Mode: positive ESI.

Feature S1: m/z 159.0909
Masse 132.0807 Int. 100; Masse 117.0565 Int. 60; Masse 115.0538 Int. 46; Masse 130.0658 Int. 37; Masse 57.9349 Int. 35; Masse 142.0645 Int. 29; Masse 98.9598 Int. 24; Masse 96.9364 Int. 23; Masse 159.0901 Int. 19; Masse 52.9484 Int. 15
Formula candidates: C10H11N2+, score 0.89. The first would be C10H10N2 as [M+H]+. Assuming C10H11N2+: assigned ions: 142.0645 C10H8N+, 132.0807 C9H10N+, 130.0658 C9H8N+, 115.0538 C9H7+. Precursor loses NH3 to 142.0645, HCN to 132.0807.

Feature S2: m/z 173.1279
Masse 86.0970 Int. 100 = C5H12N+; Masse 60.0448 Int. 97 = C2H6NO+; Masse 44.0503 Int. 63 = C2H6N+; Masse 70.0291 Int. 24 = C3H4NO+; Masse 87.0563 Int. 20; Masse 128.0606 Int. 20; Masse 128.1075 Int. 19 = C7H14NO+; Masse 105.0675 Int. 19; Masse 72.0449 Int. 18 = C3H6NO+; Masse 173.1257 Int. 18
Ion C8H17N2O2+, likely [M+H]+ of C8H16N2O2; structure open. Estimated probability 0.74.

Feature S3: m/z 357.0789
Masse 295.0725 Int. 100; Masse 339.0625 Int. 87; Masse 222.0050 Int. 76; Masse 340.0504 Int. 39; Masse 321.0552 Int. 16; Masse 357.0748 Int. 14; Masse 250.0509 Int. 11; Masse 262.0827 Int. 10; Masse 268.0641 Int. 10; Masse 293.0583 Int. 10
No annotation.

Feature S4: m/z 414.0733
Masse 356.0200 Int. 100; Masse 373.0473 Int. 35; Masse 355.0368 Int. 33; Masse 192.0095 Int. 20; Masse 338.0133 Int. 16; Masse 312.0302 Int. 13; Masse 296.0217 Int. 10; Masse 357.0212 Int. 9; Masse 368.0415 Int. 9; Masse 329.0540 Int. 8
Unknown.

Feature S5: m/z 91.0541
Masse 65.0387 Int. 100 = C5H5+; Masse 91.0537 Int. 79 = C7H7+ precursor; Masse 62.9820 Int. 20; Masse 60.9876 Int. 14; Masse 73.9373 Int. 10; Masse 55.9344 Int. 8; Masse 72.9377 Int. 7; Masse 51.0231 Int. 6 = C4H3+; Masse 46.9673 Int. 5
Ion formula probably C7H7+. The call may need more than this one scan. Estimated probability 0.83.

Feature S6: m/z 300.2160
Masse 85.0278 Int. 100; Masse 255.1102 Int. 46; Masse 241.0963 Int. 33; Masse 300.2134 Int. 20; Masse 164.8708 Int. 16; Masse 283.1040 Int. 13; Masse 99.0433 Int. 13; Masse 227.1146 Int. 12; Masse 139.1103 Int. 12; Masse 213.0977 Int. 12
Ion formula probably C16H30NO4+.

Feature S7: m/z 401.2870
Masse 401.2856 Int. 100 = C18H37N6O4+ precursor; Masse 175.1181 Int. 69 = C6H15N4O2+; Masse 86.0965 Int. 15 = C5H12N+; Masse 271.1718 Int. 13; Masse 60.0440 Int. 11 = C2H6NO+; Masse 199.1821 Int. 9; Masse 268.2253 Int. 9; Masse 317.1729 Int. 9; Masse 392.1276 Int. 9; Masse 60.0558 Int. 8
[M+H]+ of C18H36N6O4; probably IIR, CCC(C)C(N)C(=O)NC(C(=O)NC(CCCN=C(N)N)C(=O)O)C(C)CC or a near isomer. Estimated probability 0.75.
Possible structures for C18H36N6O4 [M+H]+ (probability): leucylisoleucylarginine, CCC(C)C(NC(=O)C(N)CC(C)C)C(=O)NC(CCCN=C(N)N)C(=O)O 13% | isoleucylleucylarginine, CCC(C)C(N)C(=O)NC(CC(C)C)C(=O)NC(CCCN=C(N)N)C(=O)O 12% | leucylleucylarginine, CC(C)CC(N)C(=O)NC(CC(C)C)C(=O)NC(CCCN=C(N)N)C(=O)O 12% | IIR, CCC(C)C(N)C(=O)NC(C(=O)NC(CCCN=C(N)N)C(=O)O)C(C)CC 11% | none of these 52%

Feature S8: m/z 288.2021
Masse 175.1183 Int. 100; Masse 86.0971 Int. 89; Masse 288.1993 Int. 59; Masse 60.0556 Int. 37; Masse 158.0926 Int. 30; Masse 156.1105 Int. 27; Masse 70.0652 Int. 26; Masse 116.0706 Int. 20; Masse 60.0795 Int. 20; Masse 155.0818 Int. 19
Fragments with one fitting formula: 70.0652 C4H8N+.

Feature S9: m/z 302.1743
Masse 256.0967 Int. 100; Masse 135.0801 Int. 97 = C9H11O+; Masse 228.0988 Int. 17; Masse 56.0498 Int. 15 = C3H6N+; Masse 162.0543 Int. 14 = C9H8NO2+; Masse 302.1735 Int. 13 = C18H24NO3+ precursor; Masse 214.0865 Int. 11 = C13H12NO2+; Masse 74.0602 Int. 9 = C3H8NO+; Masse 228.1163 Int. 8; Masse 136.0762 Int. 7 = C8H10NO+
The ion is C18H24NO3+. Estimated probability 0.98.

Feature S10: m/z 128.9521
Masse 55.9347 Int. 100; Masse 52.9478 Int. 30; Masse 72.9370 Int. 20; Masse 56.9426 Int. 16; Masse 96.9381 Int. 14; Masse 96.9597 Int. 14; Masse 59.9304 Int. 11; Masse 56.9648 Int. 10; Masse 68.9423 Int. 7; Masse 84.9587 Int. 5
Reads as inorganic or metal-containing ion. Estimated probability 0.80.

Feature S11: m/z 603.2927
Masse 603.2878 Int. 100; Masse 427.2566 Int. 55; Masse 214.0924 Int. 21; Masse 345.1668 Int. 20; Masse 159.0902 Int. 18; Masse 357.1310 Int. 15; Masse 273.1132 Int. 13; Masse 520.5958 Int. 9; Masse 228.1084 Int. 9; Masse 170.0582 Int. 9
Not annotated.

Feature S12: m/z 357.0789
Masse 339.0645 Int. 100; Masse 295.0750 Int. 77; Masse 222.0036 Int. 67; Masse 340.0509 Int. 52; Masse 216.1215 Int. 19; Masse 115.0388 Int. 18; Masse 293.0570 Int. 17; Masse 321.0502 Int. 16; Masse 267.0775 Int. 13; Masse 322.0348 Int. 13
Fragments with one fitting formula: 115.0388 C5H7O3+.

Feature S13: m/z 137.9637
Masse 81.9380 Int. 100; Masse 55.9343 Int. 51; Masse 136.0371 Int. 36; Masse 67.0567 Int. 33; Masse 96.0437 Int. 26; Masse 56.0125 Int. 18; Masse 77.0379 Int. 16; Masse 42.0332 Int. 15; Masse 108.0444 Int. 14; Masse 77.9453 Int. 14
Reads as inorganic or metal-containing ion. A better scan would help confirm this. Estimated probability 0.78.

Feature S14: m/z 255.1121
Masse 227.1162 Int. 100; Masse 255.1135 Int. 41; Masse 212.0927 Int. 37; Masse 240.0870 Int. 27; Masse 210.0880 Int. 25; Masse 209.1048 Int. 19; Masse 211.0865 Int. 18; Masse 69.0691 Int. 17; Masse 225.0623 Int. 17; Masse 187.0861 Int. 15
Ion C15H15N2O2+, likely [M+H]+ of C15H14N2O2; structure open.

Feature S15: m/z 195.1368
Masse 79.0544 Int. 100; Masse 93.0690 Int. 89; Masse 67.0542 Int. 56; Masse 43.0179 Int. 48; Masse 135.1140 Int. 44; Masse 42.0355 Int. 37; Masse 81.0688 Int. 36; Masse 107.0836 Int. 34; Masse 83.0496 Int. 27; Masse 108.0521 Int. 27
Fragments with one fitting formula: 93.0690 C7H9+, 83.0496 C5H7O+, 79.0544 C6H7+, 67.0542 C5H7+, 43.0179 C2H3O+.

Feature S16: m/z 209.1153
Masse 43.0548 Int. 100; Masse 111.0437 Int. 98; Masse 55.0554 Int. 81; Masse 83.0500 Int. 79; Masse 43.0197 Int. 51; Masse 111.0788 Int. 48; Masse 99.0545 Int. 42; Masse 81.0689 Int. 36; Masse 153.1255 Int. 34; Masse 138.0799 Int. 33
Fragments with one fitting formula: 111.0437 C6H7O2+.

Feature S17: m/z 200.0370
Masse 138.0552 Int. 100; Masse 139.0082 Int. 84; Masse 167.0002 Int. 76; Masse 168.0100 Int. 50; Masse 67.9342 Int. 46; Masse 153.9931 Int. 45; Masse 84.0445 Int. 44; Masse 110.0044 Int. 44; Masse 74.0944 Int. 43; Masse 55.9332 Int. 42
Ion C8H10NO3S+, likely [M+H]+ of C8H9NO3S; structure open.

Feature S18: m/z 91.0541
Masse 65.0387 Int. 100 = C5H5+; Masse 91.0542 Int. 61 = C7H7+ precursor; Masse 62.9819 Int. 29; Masse 72.9367 Int. 19; Masse 41.0382 Int. 16 = C3H5+; Masse 55.9347 Int. 15; Masse 63.0225 Int. 11 = C5H3+; Masse 45.9791 Int. 9; Masse 50.0149 Int. 7; Masse 74.9407 Int. 5
Ion formula probably C7H7+. Possibly formed in the source. Estimated probability 0.84.

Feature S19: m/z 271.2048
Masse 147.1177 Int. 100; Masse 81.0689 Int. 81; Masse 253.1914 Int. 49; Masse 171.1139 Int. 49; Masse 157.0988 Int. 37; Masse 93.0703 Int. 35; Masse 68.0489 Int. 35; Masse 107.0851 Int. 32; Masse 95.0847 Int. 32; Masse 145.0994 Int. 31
The ion is C19H27O+. Much of the strong signal is not assigned to this ion.

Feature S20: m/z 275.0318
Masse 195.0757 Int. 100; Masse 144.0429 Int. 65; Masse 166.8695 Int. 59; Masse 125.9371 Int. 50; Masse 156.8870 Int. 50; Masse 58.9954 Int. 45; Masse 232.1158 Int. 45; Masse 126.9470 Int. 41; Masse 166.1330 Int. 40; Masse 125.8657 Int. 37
Precursor loses SO3 to 195.0757.

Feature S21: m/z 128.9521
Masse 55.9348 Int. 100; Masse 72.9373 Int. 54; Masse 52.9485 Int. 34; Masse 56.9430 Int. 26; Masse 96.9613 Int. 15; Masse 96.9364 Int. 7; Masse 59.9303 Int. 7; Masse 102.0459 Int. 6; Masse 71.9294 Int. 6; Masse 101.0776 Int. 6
Reads as inorganic or metal-containing ion. Estimated probability 0.80.

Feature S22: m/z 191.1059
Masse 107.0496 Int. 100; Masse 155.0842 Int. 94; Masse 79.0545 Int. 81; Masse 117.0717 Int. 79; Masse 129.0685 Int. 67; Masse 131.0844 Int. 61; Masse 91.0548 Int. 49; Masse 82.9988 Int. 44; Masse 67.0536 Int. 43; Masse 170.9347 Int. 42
Precursor loses 2 H2O to 155.0842, C2H4O2 to 131.0844. Fragments with one fitting formula: 79.0545 C6H7+, 67.0536 C5H7+.

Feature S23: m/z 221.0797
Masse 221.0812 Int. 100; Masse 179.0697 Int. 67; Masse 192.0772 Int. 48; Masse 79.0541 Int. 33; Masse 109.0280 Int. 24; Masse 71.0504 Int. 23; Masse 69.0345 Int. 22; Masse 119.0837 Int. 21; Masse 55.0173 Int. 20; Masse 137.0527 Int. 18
Formula candidates: C12H13O4+, score 0.47. Precursor loses C2H2O to 179.0697. Fragments with one fitting formula: 109.0280 C6H5O2+, 79.0541 C6H7+, 55.0173 C3H3O+.

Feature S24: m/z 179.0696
Masse 43.0550 Int. 100 = C3H7+; Masse 91.0529 Int. 36; Masse 65.0391 Int. 36 = C5H5+; Masse 77.0378 Int. 31 = C6H5+; Masse 71.0487 Int. 28 = C4H7O+; Masse 137.0204 Int. 19; Masse 133.0648 Int. 19 = C9H9O+; Masse 122.0575 Int. 15; Masse 105.0684 Int. 15; Masse 79.0530 Int. 13
Ion C10H11O3+, likely [M+H]+ of C10H10O3; structure open. Estimated probability 0.86.
Possible structures for C10H10O3 [M+H]+ (probability): Coniferyl aldehyde, COc1cc(C=CC=O)ccc1O 7% | 2-methyl-2,3-dihydrobenzofuran-4-carboxylic acid, CC1Cc2c(cccc2C(=O)O)O1 4% | none of these 89%

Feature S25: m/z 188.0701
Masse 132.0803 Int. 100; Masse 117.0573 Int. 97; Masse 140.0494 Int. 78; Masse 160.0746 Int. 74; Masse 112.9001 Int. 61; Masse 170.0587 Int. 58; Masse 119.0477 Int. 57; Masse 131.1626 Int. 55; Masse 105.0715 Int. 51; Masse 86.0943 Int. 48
The ion is C11H10NO2+.

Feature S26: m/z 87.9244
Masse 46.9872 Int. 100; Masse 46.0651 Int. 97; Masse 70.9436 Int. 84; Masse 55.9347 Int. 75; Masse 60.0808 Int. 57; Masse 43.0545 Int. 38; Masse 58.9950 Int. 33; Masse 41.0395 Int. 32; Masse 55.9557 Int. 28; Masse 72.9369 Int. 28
Not annotated.

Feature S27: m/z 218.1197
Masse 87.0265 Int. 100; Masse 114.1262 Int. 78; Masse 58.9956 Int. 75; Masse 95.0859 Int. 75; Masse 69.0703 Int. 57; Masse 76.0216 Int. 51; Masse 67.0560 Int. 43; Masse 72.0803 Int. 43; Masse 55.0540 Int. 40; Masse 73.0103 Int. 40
Fragments with one fitting formula: 95.0859 C7H11+, 72.0803 C4H10N+, 69.0703 C5H9+, 55.0540 C4H7+.

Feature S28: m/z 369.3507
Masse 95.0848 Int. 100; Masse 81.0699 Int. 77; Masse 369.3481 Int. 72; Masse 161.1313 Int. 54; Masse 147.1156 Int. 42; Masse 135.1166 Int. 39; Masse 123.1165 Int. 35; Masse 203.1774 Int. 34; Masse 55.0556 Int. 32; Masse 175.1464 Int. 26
Fragments with one fitting formula: 135.1166 C10H15+, 123.1165 C9H15+, 95.0848 C7H11+, 81.0699 C6H9+.

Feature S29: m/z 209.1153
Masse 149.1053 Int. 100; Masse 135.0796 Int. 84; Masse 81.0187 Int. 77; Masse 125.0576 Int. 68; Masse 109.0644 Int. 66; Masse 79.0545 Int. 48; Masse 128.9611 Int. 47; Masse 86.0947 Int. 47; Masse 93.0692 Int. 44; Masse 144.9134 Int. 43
Fragments with one fitting formula: 109.0644 C7H9O+, 93.0692 C7H9+.

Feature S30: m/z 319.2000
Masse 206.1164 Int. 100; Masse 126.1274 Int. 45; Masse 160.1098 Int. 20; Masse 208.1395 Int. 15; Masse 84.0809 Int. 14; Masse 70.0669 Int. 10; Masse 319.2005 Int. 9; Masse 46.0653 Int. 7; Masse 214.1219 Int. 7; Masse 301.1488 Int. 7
Formula candidates: C18H27N2O3+, score 0.10. Fragments with one fitting formula: 126.1274 C8H16N+, 84.0809 C5H10N+, 46.0653 C2H8N+.

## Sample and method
Organism: Homo sapiens
Acquired on: 6545 Q-TOF LC/MS
Study: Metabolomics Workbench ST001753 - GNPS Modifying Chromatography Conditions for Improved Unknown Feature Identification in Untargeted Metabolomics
